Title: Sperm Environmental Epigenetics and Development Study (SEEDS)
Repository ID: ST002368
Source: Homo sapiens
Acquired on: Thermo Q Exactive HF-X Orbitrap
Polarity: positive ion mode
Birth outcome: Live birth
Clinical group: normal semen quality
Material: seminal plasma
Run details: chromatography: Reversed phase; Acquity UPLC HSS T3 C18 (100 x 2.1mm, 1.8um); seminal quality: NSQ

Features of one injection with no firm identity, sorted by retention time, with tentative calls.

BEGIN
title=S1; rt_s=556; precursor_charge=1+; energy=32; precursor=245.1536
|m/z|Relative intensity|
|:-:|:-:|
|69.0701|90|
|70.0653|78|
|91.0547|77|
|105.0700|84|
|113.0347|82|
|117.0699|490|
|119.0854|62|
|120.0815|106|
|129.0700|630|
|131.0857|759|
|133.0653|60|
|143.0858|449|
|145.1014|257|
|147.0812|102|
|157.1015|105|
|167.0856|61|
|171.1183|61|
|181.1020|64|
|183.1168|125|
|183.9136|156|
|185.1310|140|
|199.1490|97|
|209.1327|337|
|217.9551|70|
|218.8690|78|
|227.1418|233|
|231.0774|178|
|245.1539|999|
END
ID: Neutral losses: 2 H2O to 209.1327, CH2O2 to 199.1490. Small ions: 157.1015 C12H13+, 145.1014 C11H13+, 143.0858 C11H11+, 131.0857 C10H11+, 129.0700 C10H9+, 119.0854 C9H11+, 117.0699 C9H9+, 105.0700 C8H9+, 91.0547 C7H7+, 70.0653 C4H8N+, 69.0701 C5H9+.

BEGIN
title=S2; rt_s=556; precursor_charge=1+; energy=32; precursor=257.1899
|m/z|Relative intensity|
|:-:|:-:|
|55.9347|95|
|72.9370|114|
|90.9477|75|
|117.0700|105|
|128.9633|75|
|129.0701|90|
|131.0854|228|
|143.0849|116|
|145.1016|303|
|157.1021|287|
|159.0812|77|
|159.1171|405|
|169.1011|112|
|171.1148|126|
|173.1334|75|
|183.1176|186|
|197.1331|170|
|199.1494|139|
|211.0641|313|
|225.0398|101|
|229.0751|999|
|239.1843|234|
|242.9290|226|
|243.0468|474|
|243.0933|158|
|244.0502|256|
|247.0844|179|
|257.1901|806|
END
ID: Best ion formula, uncertain: C18H25O+. Some main peaks are unassigned, so the spectrum may be mixed.

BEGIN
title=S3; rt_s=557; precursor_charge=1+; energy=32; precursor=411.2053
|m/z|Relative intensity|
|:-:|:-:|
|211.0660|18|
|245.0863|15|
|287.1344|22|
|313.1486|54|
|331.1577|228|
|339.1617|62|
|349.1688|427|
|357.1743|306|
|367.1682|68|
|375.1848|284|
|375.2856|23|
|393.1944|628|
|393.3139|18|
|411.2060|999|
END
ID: Neutral losses: H2O to 393.1944, 2 H2O to 375.1848, 3 H2O to 357.1743.

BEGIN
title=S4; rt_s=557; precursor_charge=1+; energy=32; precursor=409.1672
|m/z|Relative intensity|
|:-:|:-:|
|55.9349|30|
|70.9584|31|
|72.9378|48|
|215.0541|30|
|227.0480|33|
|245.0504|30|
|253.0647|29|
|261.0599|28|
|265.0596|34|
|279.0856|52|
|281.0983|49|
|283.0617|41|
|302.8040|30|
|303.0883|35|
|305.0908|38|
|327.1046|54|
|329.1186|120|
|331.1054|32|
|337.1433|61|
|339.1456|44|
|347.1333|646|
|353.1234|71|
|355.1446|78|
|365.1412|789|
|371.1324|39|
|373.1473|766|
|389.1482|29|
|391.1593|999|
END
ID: Neutral losses: 2 H2O to 373.1473. Candidate ion formulas, none certain: C19H23F2N4O4+, score 0.42.

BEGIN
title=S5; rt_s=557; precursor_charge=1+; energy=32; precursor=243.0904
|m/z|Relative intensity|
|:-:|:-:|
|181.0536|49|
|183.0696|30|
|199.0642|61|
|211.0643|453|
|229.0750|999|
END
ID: Likely metal adduct ion.

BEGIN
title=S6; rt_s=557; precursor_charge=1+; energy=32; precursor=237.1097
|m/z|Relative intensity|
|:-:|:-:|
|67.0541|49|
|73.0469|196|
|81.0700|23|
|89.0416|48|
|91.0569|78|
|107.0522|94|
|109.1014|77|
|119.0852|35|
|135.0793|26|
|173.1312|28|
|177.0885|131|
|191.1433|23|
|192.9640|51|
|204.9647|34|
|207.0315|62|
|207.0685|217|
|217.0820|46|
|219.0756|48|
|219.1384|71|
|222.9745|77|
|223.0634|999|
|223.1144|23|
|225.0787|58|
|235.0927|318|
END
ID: Likely siloxane background ion. The spectrum may be mixed.

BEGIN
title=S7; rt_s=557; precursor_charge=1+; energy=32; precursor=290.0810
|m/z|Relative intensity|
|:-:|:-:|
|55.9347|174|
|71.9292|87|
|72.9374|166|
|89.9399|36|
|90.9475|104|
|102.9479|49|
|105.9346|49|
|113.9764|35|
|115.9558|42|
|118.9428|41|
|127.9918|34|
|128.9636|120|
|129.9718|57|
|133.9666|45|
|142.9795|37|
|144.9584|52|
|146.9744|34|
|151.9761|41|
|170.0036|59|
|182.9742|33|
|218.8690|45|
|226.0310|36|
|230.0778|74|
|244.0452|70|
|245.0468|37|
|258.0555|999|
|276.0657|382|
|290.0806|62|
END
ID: Probably not a sample metabolite as such: iron adduct ion, FeC11H22O5+.

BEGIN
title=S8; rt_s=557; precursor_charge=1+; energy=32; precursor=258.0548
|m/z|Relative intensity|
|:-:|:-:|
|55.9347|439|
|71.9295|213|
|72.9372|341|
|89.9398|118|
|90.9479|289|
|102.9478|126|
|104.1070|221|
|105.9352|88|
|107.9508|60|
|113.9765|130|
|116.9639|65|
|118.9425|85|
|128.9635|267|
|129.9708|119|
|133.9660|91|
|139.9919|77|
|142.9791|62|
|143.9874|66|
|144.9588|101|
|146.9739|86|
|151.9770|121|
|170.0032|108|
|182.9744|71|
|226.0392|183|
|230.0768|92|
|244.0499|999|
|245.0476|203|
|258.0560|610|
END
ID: Likely inorganic or metal-containing ion.

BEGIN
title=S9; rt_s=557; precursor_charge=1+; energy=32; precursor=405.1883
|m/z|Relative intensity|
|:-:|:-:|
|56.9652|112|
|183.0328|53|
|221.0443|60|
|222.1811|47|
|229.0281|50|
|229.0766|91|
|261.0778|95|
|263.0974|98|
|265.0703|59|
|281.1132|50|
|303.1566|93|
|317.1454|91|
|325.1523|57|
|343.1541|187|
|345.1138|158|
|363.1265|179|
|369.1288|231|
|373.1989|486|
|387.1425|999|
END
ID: Best ion formula, uncertain: C20H30NaO7+. This scan alone may not settle the call.

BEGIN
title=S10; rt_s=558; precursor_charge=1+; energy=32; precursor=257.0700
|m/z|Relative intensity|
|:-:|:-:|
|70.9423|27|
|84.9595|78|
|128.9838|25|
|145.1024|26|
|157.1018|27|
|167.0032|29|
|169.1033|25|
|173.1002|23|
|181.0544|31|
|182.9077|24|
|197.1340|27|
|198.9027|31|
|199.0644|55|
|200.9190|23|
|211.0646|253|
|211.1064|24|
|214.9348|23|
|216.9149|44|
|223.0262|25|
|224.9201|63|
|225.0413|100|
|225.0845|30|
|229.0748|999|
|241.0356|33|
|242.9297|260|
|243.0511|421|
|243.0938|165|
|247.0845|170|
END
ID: Neutral losses: CO to 229.0748. The spectrum may be mixed.

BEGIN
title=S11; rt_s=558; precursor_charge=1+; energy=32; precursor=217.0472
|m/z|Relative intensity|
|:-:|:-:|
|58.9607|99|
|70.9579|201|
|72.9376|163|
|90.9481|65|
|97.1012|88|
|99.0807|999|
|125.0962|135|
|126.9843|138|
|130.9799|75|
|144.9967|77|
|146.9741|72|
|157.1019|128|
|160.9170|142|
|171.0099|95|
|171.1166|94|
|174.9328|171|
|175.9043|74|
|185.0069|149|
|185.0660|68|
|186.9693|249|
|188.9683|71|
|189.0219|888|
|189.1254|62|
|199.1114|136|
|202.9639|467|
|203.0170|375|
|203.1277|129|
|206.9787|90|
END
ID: Best ion formula, uncertain: C10H10NaO4+. This ion alone may not settle the call. Some main peaks are unassigned, so the spectrum may be mixed. The spectrum may be mixed.

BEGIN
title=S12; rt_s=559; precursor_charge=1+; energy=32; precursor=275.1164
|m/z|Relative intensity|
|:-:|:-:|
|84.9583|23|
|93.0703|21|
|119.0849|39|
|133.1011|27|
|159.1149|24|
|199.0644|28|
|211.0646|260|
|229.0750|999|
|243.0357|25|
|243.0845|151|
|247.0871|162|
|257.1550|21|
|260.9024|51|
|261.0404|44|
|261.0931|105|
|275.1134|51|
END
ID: Likely metal adduct ion.

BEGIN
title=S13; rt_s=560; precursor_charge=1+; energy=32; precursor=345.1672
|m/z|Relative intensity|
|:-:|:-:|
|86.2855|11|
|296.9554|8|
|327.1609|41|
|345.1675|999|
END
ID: The ion is C18H26NaO5+. This scan alone may not settle the call.

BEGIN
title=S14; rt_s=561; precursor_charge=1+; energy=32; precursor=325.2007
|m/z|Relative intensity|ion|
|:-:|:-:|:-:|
|69.0702|180|C5H9+|
|91.0546|124|C7H7+|
|117.0704|117|C9H9+|
|119.0859|176|C9H11+|
|125.0969|102|C8H13O+|
|131.0856|999|C10H11+|
|133.1032|100||
|135.0450|90|C8H7O2+|
|145.1013|213|C11H13+|
|147.1182|128||
|149.0961|382|C10H13O+|
|155.0855|94|C12H11+|
|157.1025|100||
|165.0925|163||
|169.1016|165|C13H13+|
|177.0908|993|C11H13O2+|
|183.1182|94||
|185.1339|113||
|191.1083|183||
|193.0848|101||
|202.8734|151||
|220.8857|92||
|225.1625|300||
|243.1760|354||
|271.1691|774|C18H23O2+|
|289.1803|777|C18H25O3+|
|296.9532|94||
|307.1920|195||
END
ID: C18H29O5+; most likely C18H28O5 as [M+H]+. No structure assigned.

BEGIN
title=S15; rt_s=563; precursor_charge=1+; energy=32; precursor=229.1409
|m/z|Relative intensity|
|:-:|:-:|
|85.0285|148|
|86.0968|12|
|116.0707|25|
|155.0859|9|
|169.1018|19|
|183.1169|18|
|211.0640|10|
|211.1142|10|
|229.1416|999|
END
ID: Best ion formula, uncertain: C16H19O+. What was isolated is the M+2 isotope of that ion.

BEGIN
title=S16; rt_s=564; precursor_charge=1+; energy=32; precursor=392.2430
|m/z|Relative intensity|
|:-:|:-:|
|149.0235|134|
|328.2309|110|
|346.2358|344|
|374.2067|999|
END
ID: Best ion formula, uncertain: C22H34NO5+. This scan alone may not settle the call. The spectrum may be mixed.

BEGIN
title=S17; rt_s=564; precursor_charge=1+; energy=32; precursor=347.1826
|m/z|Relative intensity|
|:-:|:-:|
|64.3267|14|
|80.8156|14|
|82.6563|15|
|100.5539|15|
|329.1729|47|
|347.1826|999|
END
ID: Best ion formula, uncertain: C18H28NaO5+. This scan alone may not settle the call.

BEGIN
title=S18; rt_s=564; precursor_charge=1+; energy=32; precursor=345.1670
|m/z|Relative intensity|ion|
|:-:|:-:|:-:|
|301.1763|5|C15H21N6O+|
|327.1575|27|C16H19N6O2+|
|345.1673|999|C16H21N6O3+ precursor|
END
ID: Best ion formula, uncertain: C16H21N6O3+.

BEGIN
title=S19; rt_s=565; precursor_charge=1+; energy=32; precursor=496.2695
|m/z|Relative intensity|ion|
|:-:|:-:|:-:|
|107.0493|13|C7H7O+|
|107.0729|17|C7H9N+•|
|120.0809|47|C8H10N+|
|121.0650|22|C8H9O+|
|123.0439|14|C7H7O2+|
|131.0879|14||
|147.0437|12|C9H7O2+|
|147.1044|19|C10H13N+•|
|171.1168|20|C13H15+|
|198.1293|35||
|204.1396|26||
|205.1485|17||
|206.1538|66|C13H20NO+|
|216.1387|98|C14H18NO+|
|244.1344|25||
|262.1443|59|C15H20NO3+|
|271.1208|15|C16H17NO3+•|
|284.1282|44|C17H18NO3+|
|296.1288|15|C18H18NO3+|
|310.1407|18|C16H22O6+•|
|324.1927|12|C18H28O5+•|
|332.2275|11||
|369.1964|39||
|370.2012|29|C22H28NO4+|
|419.8557|19||
|450.2638|29|C28H36NO4+|
|478.2539|14||
|496.2695|999|C29H38NO6+ precursor|
END
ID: Best ion formula, uncertain: C29H38NO6+.
